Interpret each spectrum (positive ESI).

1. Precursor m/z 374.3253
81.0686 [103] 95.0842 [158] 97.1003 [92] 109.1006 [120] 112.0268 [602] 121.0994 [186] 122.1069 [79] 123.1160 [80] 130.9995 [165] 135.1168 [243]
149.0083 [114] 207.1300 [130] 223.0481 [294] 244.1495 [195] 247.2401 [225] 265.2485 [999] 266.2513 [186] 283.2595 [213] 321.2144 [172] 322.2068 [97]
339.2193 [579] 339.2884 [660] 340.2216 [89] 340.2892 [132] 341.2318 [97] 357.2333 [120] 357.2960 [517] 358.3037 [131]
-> Likely formula C21H40O4 ([M+NH4]+, ion C21H44NO4+). Likely class: Glycerolipids. Observed at 585 s.
Peak assignments: m/z 81.0686 C6H9+; m/z 95.0842 C7H11+; m/z 97.1003 C7H13+; m/z 109.1006 C8H13+; m/z 121.0994 C9H13+; m/z 123.1160 C9H15+; m/z 135.1168 C10H15+; m/z 247.2401 C18H31+; m/z 265.2485 C18H33O+; m/z 283.2595 C18H35O2+ (C3H9NO2 lost); m/z 339.2884 C21H39O3+ (H2O + NH3 lost); m/z 357.2960 C21H41O4+ (NH3 lost)

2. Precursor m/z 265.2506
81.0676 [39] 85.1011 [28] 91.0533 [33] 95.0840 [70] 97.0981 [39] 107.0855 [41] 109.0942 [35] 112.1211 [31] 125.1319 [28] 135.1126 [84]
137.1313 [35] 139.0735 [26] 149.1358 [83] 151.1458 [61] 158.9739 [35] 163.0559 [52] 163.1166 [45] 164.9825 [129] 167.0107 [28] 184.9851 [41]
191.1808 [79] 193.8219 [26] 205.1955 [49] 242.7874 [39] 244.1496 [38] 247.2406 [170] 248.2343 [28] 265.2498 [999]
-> Ion formula C18H33O+; adduct and structure open. Possibly formed in the source. Observed at 585 s.

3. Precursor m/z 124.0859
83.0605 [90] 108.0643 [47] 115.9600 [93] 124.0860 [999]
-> Ion formula C6H10N3+; adduct and structure open. This scan alone may not settle the call. Observed at 587 s.

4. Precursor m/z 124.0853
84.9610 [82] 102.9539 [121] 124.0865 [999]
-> Ion formula C6H10N3+; adduct and structure open. This scan alone may not settle the call. Observed at 588 s.

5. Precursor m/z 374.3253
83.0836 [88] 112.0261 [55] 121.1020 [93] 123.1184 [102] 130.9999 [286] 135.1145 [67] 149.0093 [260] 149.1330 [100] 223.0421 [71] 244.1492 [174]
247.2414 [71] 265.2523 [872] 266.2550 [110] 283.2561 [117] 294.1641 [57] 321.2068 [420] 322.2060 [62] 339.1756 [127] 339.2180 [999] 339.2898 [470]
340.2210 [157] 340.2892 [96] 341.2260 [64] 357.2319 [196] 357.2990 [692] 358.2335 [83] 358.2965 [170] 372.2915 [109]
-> Ion formula C21H44NO4+; adduct and structure open. This scan alone may not settle the call. Much of the strong signal is not assigned to this ion. Observed at 594 s.

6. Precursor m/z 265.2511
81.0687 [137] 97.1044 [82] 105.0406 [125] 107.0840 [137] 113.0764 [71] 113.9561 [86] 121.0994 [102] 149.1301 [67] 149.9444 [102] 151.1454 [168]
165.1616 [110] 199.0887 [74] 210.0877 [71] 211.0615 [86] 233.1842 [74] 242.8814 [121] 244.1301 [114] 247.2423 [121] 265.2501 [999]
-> Ion formula C18H33O+; adduct and structure open. Observed at 594 s.

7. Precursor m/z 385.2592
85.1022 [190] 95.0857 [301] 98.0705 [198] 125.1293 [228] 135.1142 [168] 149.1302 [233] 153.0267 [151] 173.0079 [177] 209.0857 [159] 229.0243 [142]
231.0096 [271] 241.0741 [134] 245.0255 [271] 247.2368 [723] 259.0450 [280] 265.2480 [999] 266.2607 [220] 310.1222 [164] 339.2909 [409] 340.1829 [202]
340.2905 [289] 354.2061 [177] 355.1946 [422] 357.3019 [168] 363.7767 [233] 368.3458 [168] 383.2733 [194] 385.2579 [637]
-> By mass alone: 95.0857 C7H11+, 85.1022 C6H13+. No confident formula. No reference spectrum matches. Observed at 594 s.

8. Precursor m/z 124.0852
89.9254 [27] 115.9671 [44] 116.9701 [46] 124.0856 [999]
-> Best ion formula, uncertain: C6H10N3+. This scan alone may not settle the call. Observed at 596 s.

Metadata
Organism: Mus musculus
Instrument: maXis
Preparation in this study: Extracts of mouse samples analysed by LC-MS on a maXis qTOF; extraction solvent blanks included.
Model: MUP-uPA
Genotype: wild type
Study: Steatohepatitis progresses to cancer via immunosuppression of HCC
